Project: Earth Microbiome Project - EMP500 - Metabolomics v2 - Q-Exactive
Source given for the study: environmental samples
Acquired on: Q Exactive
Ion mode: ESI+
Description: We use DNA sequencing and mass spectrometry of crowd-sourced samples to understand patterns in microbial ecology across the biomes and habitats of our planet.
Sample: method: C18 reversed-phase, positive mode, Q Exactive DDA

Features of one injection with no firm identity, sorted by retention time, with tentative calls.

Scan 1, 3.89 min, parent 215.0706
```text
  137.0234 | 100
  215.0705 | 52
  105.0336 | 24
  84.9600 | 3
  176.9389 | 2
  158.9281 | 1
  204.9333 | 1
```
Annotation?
Tentatively 2,4-Dihydroxybenzophenone, O=C(c1ccccc1)c1ccc(O)cc1O (C13H10O3, [M+H]+).
Peak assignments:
m/z 105.0336 C7H5O+
m/z 137.0234 C7H5O3+ (C6H6 lost)
m/z 215.0705 C13H11O3+ precursor
Possible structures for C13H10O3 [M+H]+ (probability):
2,4-Dihydroxybenzophenone, O=C(c1ccccc1)c1ccc(O)cc1O (0.61)
something else (0.39)

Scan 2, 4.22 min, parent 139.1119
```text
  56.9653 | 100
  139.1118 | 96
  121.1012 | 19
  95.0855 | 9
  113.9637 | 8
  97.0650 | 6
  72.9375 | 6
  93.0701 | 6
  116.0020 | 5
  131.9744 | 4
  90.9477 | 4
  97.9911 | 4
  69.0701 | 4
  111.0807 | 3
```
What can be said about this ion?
Composition C9H15O+; not identified further.

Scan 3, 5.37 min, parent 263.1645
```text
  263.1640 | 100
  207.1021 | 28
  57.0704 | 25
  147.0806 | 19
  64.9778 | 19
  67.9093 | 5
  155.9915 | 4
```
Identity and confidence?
Likely formula C16H22O3 ([M+H]+, ion C16H23O3+).
Peak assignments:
m/z 57.0704 C4H9+
m/z 147.0806 C10H11O+
m/z 207.1021 C12H15O3+ (C4H8 lost)
m/z 263.1640 C16H23O3+ precursor

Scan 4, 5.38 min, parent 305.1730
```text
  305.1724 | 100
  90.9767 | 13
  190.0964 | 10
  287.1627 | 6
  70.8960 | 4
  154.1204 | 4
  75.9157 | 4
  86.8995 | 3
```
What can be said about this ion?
Composition C16H26NaO4+; not identified further. This ion alone may not settle the call.

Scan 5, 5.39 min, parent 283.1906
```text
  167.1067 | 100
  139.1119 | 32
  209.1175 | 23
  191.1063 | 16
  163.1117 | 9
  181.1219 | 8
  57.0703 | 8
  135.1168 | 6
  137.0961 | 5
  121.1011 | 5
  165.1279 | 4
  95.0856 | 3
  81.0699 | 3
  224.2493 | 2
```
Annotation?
Likely formula C16H26O4 ([M+H]+, ion C16H27O4+).
Peak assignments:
m/z 57.0703 C4H9+
m/z 121.1011 C9H13+
m/z 135.1168 C10H15+
m/z 137.0961 C9H13O+
m/z 139.1119 C9H15O+
m/z 163.1117 C11H15O+
m/z 165.1279 C11H17O+
m/z 167.1067 C10H15O2+
m/z 181.1219 C11H17O2+
m/z 209.1175 C12H17O3+ (C4H10O lost)

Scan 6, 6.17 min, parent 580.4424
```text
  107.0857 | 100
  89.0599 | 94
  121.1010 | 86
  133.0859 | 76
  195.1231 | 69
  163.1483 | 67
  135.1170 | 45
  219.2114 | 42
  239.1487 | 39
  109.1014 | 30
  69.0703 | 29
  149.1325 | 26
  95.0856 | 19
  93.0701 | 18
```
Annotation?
Likely formula C30H58O9 ([M+NH4]+, ion C30H62NO9+).
Peak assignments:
m/z 69.0703 C5H9+
m/z 89.0599 C4H9O2+
m/z 93.0701 C7H9+
m/z 95.0856 C7H11+
m/z 107.0857 C8H11+
m/z 109.1014 C8H13+
m/z 121.1010 C9H13+
m/z 133.0859 C6H13O3+
m/z 135.1170 C10H15+
m/z 149.1325 C11H17+
m/z 163.1483 C12H19+
m/z 195.1231 C8H19O5+
m/z 219.2114 C16H27+
m/z 239.1487 C10H23O6+

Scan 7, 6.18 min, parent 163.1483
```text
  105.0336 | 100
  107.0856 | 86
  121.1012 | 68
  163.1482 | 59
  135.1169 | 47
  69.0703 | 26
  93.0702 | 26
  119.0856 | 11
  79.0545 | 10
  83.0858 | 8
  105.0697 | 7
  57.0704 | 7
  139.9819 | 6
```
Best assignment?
Composition C12H19+; not identified further.
Peak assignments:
m/z 57.0704 C4H9+
m/z 69.0703 C5H9+ (C7H10 lost)
m/z 79.0545 C6H7+ (C6H12 lost)
m/z 83.0858 C6H11+ (C6H8 lost)
m/z 93.0702 C7H9+ (C5H10 lost)
m/z 105.0697 C8H9+ (C4H10 lost)
m/z 107.0856 C8H11+ (C4H8 lost)
m/z 119.0856 C9H11+ (C3H8 lost)
m/z 121.1012 C9H13+ (C3H6 lost)
m/z 135.1169 C10H15+ (C2H4 lost)
m/z 163.1482 C12H19+ precursor

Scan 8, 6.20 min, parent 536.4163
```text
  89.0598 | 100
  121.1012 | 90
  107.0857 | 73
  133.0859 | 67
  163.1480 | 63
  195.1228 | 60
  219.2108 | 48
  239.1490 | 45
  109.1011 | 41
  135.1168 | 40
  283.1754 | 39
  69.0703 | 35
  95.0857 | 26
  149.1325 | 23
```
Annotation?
Likely formula C28H54O8 ([M+NH4]+, ion C28H58NO8+).
Peak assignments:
m/z 69.0703 C5H9+
m/z 95.0857 C7H11+
m/z 107.0857 C8H11+
m/z 109.1011 C8H13+
m/z 121.1012 C9H13+
m/z 135.1168 C10H15+
m/z 149.1325 C11H17+
m/z 163.1480 C12H19+
m/z 195.1228 C8H19O5+
m/z 219.2108 C16H27+
m/z 239.1490 C10H23O6+
m/z 283.1754 C12H27O7+

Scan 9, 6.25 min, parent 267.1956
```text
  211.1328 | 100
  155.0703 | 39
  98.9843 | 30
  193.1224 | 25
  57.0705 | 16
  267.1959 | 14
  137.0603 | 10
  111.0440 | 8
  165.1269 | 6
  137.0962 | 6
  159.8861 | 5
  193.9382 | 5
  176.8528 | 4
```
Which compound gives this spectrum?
Likely formula C16H26O3 ([M+H]+, ion C16H27O3+).
Peak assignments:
m/z 57.0705 C4H9+
m/z 111.0440 C6H7O2+
m/z 137.0603 C8H9O2+
m/z 137.0962 C9H13O+
m/z 155.0703 C8H11O3+
m/z 165.1269 C11H17O+
m/z 193.1224 C12H17O2+ (C4H10O lost)
m/z 211.1328 C12H19O3+ (C4H8 lost)
m/z 267.1959 C16H27O3+ precursor

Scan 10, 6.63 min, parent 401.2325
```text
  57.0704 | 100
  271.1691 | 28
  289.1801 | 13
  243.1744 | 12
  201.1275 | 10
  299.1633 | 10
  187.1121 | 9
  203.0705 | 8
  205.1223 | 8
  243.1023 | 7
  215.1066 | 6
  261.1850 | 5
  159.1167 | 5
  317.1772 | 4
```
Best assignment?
Likely formula C24H32O5 ([M+H]+, ion C24H33O5+).
Peak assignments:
m/z 57.0704 C4H9+
m/z 159.1167 C12H15+
m/z 187.1121 C13H15O+
m/z 201.1275 C14H17O+
m/z 203.0705 C12H11O3+
m/z 205.1223 C13H17O2+
m/z 215.1066 C14H15O2+
m/z 243.1023 C15H15O3+
m/z 243.1744 C17H23O+
m/z 261.1850 C17H25O2+
m/z 271.1691 C18H23O2+
m/z 289.1801 C18H25O3+
m/z 299.1633 C19H23O3+

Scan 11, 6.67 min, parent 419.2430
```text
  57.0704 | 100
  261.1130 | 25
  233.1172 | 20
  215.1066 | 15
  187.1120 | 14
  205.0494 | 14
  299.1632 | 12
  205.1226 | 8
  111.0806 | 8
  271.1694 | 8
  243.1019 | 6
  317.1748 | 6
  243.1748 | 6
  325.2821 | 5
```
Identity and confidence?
Likely formula C24H34O6 ([M+H]+, ion C24H35O6+).
Peak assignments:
m/z 57.0704 C4H9+
m/z 111.0806 C7H11O+
m/z 187.1120 C13H15O+
m/z 205.0494 C11H9O4+
m/z 205.1226 C13H17O2+
m/z 215.1066 C14H15O2+
m/z 233.1172 C14H17O3+
m/z 243.1019 C15H15O3+
m/z 243.1748 C17H23O+
m/z 261.1130 C15H17O4+
m/z 271.1694 C18H23O2+
m/z 299.1632 C19H23O3+
m/z 317.1748 C19H25O4+

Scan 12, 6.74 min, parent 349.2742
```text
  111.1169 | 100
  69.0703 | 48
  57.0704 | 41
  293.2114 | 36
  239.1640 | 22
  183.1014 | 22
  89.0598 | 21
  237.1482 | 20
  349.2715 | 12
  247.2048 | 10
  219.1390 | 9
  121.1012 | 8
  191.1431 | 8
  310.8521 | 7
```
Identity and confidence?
Likely formula C22H36O3 ([M+H]+, ion C22H37O3+).
Peak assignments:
m/z 57.0704 C4H9+
m/z 69.0703 C5H9+
m/z 111.1169 C8H15+
m/z 121.1012 C9H13+
m/z 183.1014 C10H15O3+
m/z 191.1431 C13H19O+
m/z 237.1482 C14H21O3+
m/z 239.1640 C14H23O3+
m/z 247.2048 C17H27O+
m/z 293.2114 C18H29O3+ (C4H8 lost)
m/z 349.2715 C22H37O3+ precursor

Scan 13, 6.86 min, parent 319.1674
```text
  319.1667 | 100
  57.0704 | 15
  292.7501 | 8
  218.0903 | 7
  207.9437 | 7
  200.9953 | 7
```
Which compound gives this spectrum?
Ion formula probably C20H24NaO2+. This ion alone may not settle the call.

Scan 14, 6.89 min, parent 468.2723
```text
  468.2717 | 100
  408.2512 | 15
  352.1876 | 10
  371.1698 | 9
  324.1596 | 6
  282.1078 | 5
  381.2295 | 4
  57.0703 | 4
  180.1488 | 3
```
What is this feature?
Losses from the precursor: C2H4O2 to 408.2512. By mass alone: 57.0703 C4H9+.

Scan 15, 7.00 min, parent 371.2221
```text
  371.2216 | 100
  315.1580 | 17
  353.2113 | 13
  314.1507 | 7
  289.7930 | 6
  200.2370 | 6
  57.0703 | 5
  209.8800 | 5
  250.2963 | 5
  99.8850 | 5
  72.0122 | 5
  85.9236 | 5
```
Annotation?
Ion formula probably C23H31O4+.
Peak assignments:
m/z 57.0703 C4H9+
m/z 314.1507 C19H22O4+•
m/z 315.1580 C19H23O4+ (C4H8 lost)
m/z 353.2113 C23H29O3+ (H2O lost)
m/z 371.2216 C23H31O4+ precursor

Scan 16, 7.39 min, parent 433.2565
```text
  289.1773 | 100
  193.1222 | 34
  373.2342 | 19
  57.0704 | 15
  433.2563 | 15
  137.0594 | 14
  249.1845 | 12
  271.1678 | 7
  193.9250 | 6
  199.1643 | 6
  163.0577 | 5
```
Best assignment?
Ion formula probably C23H38NaO6+.
Peak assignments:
m/z 57.0704 C4H9+
m/z 137.0594 C8H9O2+
m/z 193.1222 C12H17O2+
m/z 249.1845 C16H25O2+
m/z 271.1678 C16H24NaO2+
m/z 289.1773 C16H26NaO3+
m/z 373.2342 C21H34NaO4+ (C2H4O2 lost)
m/z 433.2563 C23H38NaO6+ precursor

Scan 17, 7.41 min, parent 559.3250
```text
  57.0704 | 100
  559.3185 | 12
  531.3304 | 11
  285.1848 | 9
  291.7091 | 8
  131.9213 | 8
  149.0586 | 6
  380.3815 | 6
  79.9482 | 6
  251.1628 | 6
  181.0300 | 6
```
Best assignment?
Losses from the precursor: CO to 531.3304. By mass alone: 57.0704 C4H9+.

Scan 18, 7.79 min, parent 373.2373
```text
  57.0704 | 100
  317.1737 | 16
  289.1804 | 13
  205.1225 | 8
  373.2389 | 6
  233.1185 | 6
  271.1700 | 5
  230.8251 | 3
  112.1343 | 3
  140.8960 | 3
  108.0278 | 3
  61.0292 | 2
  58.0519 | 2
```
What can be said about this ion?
Likely formula C23H32O4 ([M+H]+, ion C23H33O4+).
Peak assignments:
m/z 57.0704 C4H9+
m/z 205.1225 C13H17O2+
m/z 271.1700 C18H23O2+
m/z 289.1804 C18H25O3+ (C5H8O lost)
m/z 317.1737 C19H25O4+ (C4H8 lost)
m/z 373.2389 C23H33O4+ precursor

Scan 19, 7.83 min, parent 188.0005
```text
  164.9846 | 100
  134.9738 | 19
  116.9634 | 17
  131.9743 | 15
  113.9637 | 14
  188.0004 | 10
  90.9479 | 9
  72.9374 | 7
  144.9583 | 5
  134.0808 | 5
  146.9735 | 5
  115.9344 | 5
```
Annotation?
Likely inorganic or metal-containing ion.

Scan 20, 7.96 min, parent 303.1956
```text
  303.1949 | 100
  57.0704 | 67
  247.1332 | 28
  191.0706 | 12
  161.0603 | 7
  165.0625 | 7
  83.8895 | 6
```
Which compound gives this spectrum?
Likely formula C19H26O3 ([M+H]+, ion C19H27O3+).
Peak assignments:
m/z 57.0704 C4H9+
m/z 161.0603 C10H9O2+
m/z 191.0706 C11H11O3+
m/z 247.1332 C15H19O3+ (C4H8 lost)
m/z 303.1949 C19H27O3+ precursor

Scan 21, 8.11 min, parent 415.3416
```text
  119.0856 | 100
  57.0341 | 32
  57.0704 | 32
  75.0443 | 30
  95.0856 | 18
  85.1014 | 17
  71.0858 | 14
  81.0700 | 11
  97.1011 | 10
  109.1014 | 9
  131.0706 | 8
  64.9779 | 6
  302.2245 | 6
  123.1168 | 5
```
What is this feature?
Likely formula C24H46O5 ([M+H]+, ion C24H47O5+). Class: Glycerolipids.
Peak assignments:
m/z 57.0341 C3H5O+
m/z 57.0704 C4H9+
m/z 71.0858 C5H11+
m/z 75.0443 C3H7O2+
m/z 81.0700 C6H9+
m/z 85.1014 C6H13+
m/z 95.0856 C7H11+
m/z 97.1011 C7H13+
m/z 109.1014 C8H13+
m/z 119.0856 C9H11+
m/z 123.1168 C9H15+
m/z 131.0706 C6H11O3+
Possible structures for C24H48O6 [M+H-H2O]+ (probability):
3-(2,3-Dihydroxypropoxy)-2-hydroxypropyl stearate, CCCCCCCCCCCCCCCCCC(=O)OCC(O)COCC(O)CO (0.11)
[2-(2,3-dihydroxypropoxy)-3-hydroxypropyl] octadecanoate, CCCCCCCCCCCCCCCCCC(=O)OCC(CO)OCC(O)CO (0.03)
something else (0.86)

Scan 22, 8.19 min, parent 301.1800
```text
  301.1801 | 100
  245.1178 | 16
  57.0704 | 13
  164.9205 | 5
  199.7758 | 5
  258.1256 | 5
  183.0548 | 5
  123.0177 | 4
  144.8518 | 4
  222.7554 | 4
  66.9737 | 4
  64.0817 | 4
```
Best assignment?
Ion formula probably C19H25O3+.
